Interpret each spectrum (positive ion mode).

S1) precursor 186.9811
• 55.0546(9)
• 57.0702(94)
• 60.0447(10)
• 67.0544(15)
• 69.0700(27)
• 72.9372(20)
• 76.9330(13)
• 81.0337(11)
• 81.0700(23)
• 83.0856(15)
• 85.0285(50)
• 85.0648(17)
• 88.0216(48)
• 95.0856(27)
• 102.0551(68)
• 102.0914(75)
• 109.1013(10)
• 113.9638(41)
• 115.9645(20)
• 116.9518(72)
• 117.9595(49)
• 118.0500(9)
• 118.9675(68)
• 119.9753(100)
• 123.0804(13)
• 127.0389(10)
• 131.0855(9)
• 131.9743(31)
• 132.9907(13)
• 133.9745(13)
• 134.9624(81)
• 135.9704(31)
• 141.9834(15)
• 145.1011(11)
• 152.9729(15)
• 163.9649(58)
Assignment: Reads as inorganic or metal-containing ion. A better scan would help confirm this. Eluted at 9 s.

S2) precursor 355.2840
• 55.0546(16) <C4H7+>
• 57.0702(36) <C4H9+>
• 67.0543(46) <C5H7+>
• 69.0700(35) <C5H9+>
• 71.0856(21) <C5H11+>
• 79.0542(13) <C6H7+>
• 81.0699(100) <C6H9+>
• 83.0856(46) <C6H11+>
• 91.0578(36)
• 93.0698(31) <C7H9+>
• 95.0856(99) <C7H11+>
• 97.0650(13) <C6H9O+>
• 97.1013(33) <C7H13+>
• 99.0807(11) <C6H11O+>
• 105.0699(13) <C8H9+>
• 107.0855(28) <C8H11+>
• 109.1013(72) <C8H13+>
• 119.0857(24) <C9H11+>
• 121.1014(41) <C9H13+>
• 123.1167(35) <C9H15+>
• 133.1012(21) <C10H13+>
• 135.1171(28) <C10H15+>
• 137.1328(20) <C10H17+>
• 147.1169(30) <C11H15+>
• 149.1323(31) <C11H17+>
• 151.1480(13) <C11H19+>
• 161.1324(34) <C12H17+>
• 163.1483(29) <C12H19+>
• 165.1635(14) <C12H21+>
• 175.1483(18) <C13H19+>
• 189.1637(13) <C14H21+>
• 214.1074(12)
• 245.2265(71) <C18H29+>
• 263.2372(94) <C18H31O+>
• 285.0111(25)
• 337.2743(38) <C21H37O3+>
Assignment: Likely formula C21H38O4 ([M+H]+, ion C21H39O4+). Eluted at 9 s.

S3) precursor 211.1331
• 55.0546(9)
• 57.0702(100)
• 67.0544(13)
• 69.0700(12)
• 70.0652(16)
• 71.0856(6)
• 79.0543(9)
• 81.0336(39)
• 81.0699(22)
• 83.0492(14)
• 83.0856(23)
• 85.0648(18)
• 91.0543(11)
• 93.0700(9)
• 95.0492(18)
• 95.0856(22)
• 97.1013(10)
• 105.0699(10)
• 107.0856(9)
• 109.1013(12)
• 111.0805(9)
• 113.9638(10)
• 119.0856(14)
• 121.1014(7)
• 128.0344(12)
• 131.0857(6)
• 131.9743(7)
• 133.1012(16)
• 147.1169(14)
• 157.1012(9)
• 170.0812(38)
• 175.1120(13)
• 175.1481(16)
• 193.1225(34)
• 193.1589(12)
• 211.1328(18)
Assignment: Neutral losses: H2O to 193.1225, 2 H2O to 175.1120, CH2O2 + H2O to 147.1169. By mass alone: 147.1169 C11H15+, 133.1012 C10H13+, 121.1014 C9H13+, 119.0856 C9H11+, 111.0805 C7H11O+, 109.1013 C8H13+, 107.0856 C8H11+, 105.0699 C8H9+, 97.1013 C7H13+, 95.0856 C7H11+, 95.0492 C6H7O+, 93.0700 C7H9+, 91.0543 C7H7+, 85.0648 C5H9O+, 83.0856 C6H11+, 83.0492 C5H7O+, 81.0699 C6H9+, 81.0336 C5H5O+, 79.0543 C6H7+, 71.0856 C5H11+, 69.0700 C5H9+, 67.0544 C5H7+, 57.0702 C4H9+, 55.0546 C4H7+. Formula: undetermined. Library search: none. Eluted at 9 s.

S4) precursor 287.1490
• 55.0546(2)
• 57.0702(12) <C4H9+>
• 58.0736(4)
• 67.0544(3)
• 69.0336(6) <C4H5O+>
• 69.0701(5) <C5H9+>
• 70.0733(1)
• 71.0856(8) <C5H11+>
• 72.0890(3)
• 81.0699(5) <C6H9+>
• 83.0857(4) <C6H11+>
• 85.1012(3)
• 86.0600(2)
• 89.0597(4)
• 95.0855(5) <C7H11+>
• 97.0648(2)
• 97.1013(3)
• 103.0754(2)
• 104.0788(2)
• 105.0701(3)
• 107.0857(3)
• 109.1013(4) <C8H13+>
• 113.0598(100) <C6H9O2+>
• 114.0630(4)
• 121.1011(2)
• 129.0101(3)
• 133.1017(1)
• 137.1331(5) <C10H17+>
• 139.0058(7)
• 159.1167(2)
• 165.0549(3)
• 174.9615(13)
• 259.0595(4)
• 269.0809(18)
• 269.1906(3)
• 270.0846(2)
Assignment: Tentatively C=C(C)C(=O)OCCOCCOCCOC(=O)C(=C)C (C14H22O6, [M+H]+). Eluted at 10 s.
Ranked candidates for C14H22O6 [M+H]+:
  C=C(C)C(=O)OCCOCCOCCOC(=O)C(=C)C (0.55)
  something else (0.45)

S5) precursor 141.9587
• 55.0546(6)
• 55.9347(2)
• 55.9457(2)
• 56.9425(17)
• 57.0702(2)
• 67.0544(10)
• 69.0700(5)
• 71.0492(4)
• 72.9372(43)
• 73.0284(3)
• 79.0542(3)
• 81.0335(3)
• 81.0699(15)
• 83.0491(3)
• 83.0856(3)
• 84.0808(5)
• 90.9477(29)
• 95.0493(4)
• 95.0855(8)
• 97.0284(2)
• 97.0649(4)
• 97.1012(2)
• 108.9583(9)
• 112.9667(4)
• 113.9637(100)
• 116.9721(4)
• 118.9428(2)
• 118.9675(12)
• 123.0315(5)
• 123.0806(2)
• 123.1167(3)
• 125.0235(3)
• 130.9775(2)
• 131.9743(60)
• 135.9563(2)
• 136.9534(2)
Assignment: Reads as inorganic or metal-containing ion. Eluted at 10 s.

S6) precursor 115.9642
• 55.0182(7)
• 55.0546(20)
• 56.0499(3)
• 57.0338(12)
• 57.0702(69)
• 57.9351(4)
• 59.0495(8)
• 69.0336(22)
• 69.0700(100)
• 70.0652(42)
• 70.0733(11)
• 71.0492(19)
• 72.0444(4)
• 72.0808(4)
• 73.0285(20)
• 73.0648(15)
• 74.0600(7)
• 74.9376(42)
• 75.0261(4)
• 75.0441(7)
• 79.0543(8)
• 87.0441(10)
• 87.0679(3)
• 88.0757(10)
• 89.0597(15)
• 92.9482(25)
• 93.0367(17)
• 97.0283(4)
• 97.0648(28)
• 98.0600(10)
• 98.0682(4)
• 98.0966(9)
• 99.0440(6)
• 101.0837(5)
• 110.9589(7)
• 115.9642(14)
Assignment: Formula: undetermined. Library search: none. Eluted at 10 s.

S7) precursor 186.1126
• 55.0546(20) <C4H7+>
• 57.0702(100) <C4H9+>
• 67.0544(19) <C5H7+>
• 69.0700(54) <C5H9+>
• 71.0493(13) <C4H7O+>
• 71.0856(10) <C5H11+>
• 72.9372(20)
• 79.0542(13) <C6H7+>
• 81.0699(33) <C6H9+>
• 83.0856(31) <C6H11+>
• 85.0284(61) <C4H5O2+>
• 85.0648(21) <C5H9O+>
• 88.0216(24)
• 93.0700(18) <C7H9+>
• 95.0856(20) <C7H11+>
• 97.0649(17) <C6H9O+>
• 97.1011(13) <C7H13+>
• 102.0551(68) <C4H8NO2+>
• 102.0914(80) <C5H12NO+>
• 107.0856(20) <C8H11+>
• 109.1013(14) <C8H13+>
• 113.9637(49)
• 116.9518(48)
• 117.9596(33)
• 118.0499(11) <C4H8NO3+>
• 118.9675(41)
• 119.9752(70)
• 121.1013(23)
• 131.9743(38)
• 132.9905(11)
• 134.9623(46)
• 135.9702(20)
• 141.9834(12)
• 149.1325(19)
• 163.9650(42)
• 167.1068(12)
Assignment: Likely formula C9H15NO3 ([M+H]+, ion C9H16NO3+). Eluted at 10 s.
Ranked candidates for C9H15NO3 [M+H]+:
  2-methyl-N-(3-oxobutanoyl)butanamide, CCC(C)C(=O)NC(=O)CC(C)=O (0.04)
  N-(3-oxobutanoyl)pentanamide, CCCCC(=O)NC(=O)CC(C)=O (0.03)
  CC(=O)CC(=O)NC(=O)CC(C)C (in silico) (0.03)
  something else (0.90)

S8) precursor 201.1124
• 57.0702(38) <C4H9+>
• 67.0544(18) <C5H7+>
• 69.0700(27) <C5H9+>
• 71.0493(12) <C4H7O+>
• 79.0543(28) <C6H7+>
• 81.0699(29) <C6H9+>
• 83.0491(9) <C5H7O+>
• 83.0856(9) <C6H11+>
• 85.0284(20) <C4H5O2+>
• 86.0601(14)
• 91.0542(9) <C7H7+>
• 93.0700(25) <C7H9+>
• 95.0492(9) <C6H7O+>
• 95.0855(29) <C7H11+>
• 97.0649(22) <C6H9O+>
• 102.0914(13)
• 105.0698(11) <C8H9+>
• 109.1013(26) <C8H13+>
• 113.0233(39) <C5H5O3+>
• 113.0600(13) <C6H9O2+>
• 114.0550(17)
• 119.0856(33) <C9H11+>
• 121.1012(20) <C9H13+>
• 123.0443(13) <C7H7O2+>
• 123.0805(12) <C8H11O+>
• 137.0962(42) <C9H13O+>
• 145.1015(14)
• 147.0805(24) <C10H11O+>
• 155.0964(14)
• 155.9750(12)
• 158.0813(49)
• 159.1172(13)
• 165.0911(100) <C10H13O2+>
• 177.9563(9)
• 183.1024(96) <C10H15O3+>
• 201.1128(32) <C10H17O4+ precursor>
Assignment: Likely formula C10H16O4 ([M+H]+, ion C10H17O4+). Eluted at 11 s.

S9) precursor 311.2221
• 55.0546(32) <C4H7+>
• 57.0702(48) <C4H9+>
• 67.0544(54) <C5H7+>
• 69.0700(56) <C5H9+>
• 71.0492(10) <C4H7O+>
• 71.0857(43) <C5H11+>
• 79.0544(20) <C6H7+>
• 81.0699(71) <C6H9+>
• 83.0490(10) <C5H7O+>
• 83.0856(44) <C6H11+>
• 85.1012(19) <C6H13+>
• 91.0544(11) <C7H7+>
• 93.0698(27) <C7H9+>
• 95.0493(11) <C6H7O+>
• 95.0856(60) <C7H11+>
• 97.0647(19) <C6H9O+>
• 97.1013(46) <C7H13+>
• 99.0806(11) <C6H11O+>
• 107.0855(29) <C8H11+>
• 109.1012(33) <C8H13+>
• 111.0806(15) <C7H11O+>
• 111.1169(14) <C8H15+>
• 119.0857(14) <C9H11+>
• 121.1012(30) <C9H13+>
• 123.0805(10) <C8H11O+>
• 123.1168(13) <C9H15+>
• 125.0961(27) <C8H13O+>
• 133.1013(13) <C10H13+>
• 135.1168(22) <C10H15+>
• 139.1117(11) <C9H15O+>
• 149.1324(17) <C11H17+>
• 163.1118(10) <C11H15O+>
• 247.2056(10) <C17H27O+>
• 275.2000(27) <C18H27O2+>
• 292.2278(45)
• 293.2100(100)
Assignment: Ion formula C18H31O4+; adduct and structure open. Eluted at 11 s.

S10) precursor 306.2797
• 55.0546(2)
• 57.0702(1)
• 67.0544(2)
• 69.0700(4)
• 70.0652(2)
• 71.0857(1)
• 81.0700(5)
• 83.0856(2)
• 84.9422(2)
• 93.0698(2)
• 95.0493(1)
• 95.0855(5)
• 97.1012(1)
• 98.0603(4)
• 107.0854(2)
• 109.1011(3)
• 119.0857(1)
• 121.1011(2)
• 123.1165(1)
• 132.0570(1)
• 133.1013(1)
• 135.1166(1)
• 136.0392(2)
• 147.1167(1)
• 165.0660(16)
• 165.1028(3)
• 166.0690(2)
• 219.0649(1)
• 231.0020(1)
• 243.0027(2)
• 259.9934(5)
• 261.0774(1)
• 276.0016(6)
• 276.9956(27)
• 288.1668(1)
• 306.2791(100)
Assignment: Best ion formula, uncertain: C20H36NO+. Eluted at 11 s.

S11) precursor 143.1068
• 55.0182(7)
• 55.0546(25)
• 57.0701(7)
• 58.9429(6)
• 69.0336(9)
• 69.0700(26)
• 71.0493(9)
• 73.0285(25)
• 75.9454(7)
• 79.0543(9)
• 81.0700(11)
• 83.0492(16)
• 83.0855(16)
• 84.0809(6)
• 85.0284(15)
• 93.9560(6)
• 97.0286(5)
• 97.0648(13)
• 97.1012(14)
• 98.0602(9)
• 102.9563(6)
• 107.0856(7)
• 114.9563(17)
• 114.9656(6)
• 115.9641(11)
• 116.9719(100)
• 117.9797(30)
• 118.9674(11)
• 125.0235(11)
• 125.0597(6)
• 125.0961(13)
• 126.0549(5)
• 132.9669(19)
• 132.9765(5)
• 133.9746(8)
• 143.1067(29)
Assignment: Likely formula C8H14O2 ([M+H]+, ion C8H15O2+). Eluted at 12 s.

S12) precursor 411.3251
• 57.0702(26) <C4H9+>
• 67.0545(10) <C5H7+>
• 69.0700(83) <C5H9+>
• 81.0701(16) <C6H9+>
• 83.0855(37) <C6H11+>
• 85.0648(15) <C5H9O+>
• 93.0700(9) <C7H9+>
• 95.0858(27) <C7H11+>
• 97.0648(15) <C6H9O+>
• 107.0856(14) <C8H11+>
• 109.1013(19) <C8H13+>
• 119.0857(15) <C9H11+>
• 121.1014(10) <C9H13+>
• 125.1324(11) <C9H17+>
• 133.1015(10) <C10H13+>
• 135.1172(9) <C10H15+>
• 143.0856(13) <C11H11+>
• 145.1013(14) <C11H13+>
• 147.1169(11) <C11H15+>
• 157.1013(10) <C12H13+>
• 159.1168(12) <C12H15+>
• 161.1328(9) <C12H17+>
• 170.1177(16)
• 182.1175(65)
• 191.1067(15) <C12H15O2+>
• 196.0972(10)
• 196.1329(9)
• 211.1486(9) <C16H19+>
• 213.1639(15) <C16H21+>
• 214.1073(100)
• 225.1637(12) <C17H21+>
• 251.1794(15) <C19H23+>
• 267.1749(10) <C19H23O+>
• 269.1903(37) <C19H25O+>
• 394.2754(27)
• 411.3255(59) <C28H43O2+ precursor>
Assignment: Ion formula C28H43O2+; adduct and structure open. A better scan would help confirm this. Eluted at 12 s.

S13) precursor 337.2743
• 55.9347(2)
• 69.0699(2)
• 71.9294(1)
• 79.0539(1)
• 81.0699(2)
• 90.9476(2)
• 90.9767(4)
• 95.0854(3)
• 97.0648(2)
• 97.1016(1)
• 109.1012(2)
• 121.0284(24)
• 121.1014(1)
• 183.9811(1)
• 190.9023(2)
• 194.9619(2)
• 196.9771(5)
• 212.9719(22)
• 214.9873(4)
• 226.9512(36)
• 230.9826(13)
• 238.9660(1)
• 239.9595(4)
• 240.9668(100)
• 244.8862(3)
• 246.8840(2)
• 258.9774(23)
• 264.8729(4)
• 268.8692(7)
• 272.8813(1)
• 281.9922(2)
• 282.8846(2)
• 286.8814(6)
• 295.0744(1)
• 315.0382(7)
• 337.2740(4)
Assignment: Ion formula C21H37O3+; adduct and structure open. A better scan would help confirm this. Much of the strong signal is not assigned to this ion. Eluted at 13 s.

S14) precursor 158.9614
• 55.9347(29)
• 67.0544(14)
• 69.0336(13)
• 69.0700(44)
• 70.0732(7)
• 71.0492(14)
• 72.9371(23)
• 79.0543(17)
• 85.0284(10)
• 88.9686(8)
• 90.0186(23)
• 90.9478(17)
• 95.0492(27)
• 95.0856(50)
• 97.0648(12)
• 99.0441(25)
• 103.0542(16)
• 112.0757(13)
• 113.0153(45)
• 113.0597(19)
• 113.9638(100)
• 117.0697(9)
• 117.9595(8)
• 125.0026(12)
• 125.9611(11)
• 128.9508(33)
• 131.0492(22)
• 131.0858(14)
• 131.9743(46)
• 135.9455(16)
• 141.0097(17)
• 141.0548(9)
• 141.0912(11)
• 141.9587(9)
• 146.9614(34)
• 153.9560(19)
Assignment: Probably not a sample metabolite as such: iron adduct ion, FeC3H5NO3+. A better scan would help confirm this. Eluted at 14 s.

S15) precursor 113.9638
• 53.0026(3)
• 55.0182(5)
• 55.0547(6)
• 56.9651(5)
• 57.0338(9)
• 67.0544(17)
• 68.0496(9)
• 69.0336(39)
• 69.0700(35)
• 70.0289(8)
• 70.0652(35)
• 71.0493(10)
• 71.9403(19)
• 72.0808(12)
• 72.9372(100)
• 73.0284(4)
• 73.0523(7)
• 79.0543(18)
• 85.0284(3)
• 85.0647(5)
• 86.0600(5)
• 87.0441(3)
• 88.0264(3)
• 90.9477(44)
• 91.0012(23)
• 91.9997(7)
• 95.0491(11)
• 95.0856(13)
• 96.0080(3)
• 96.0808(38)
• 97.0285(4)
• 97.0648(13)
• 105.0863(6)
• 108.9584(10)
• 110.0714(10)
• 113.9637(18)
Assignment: Probably not a sample metabolite as such: iron adduct ion, FeC2H4NO+. A better scan would help confirm this. Eluted at 14 s.

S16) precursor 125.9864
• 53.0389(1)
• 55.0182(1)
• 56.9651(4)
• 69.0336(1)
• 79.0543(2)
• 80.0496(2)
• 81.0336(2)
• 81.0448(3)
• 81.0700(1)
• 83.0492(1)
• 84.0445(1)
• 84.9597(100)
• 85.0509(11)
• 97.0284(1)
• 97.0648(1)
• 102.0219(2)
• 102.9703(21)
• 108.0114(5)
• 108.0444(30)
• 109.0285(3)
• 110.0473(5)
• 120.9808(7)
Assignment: Probably not a sample metabolite as such: calcium adduct ion, CaC3H4NO2+. Eluted at 15 s.

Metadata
Mass spectrometer: Q Exactive
Run type: pooled QC
Method: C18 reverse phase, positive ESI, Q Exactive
Dataset: Chemical and Genetic Fungal Diversity
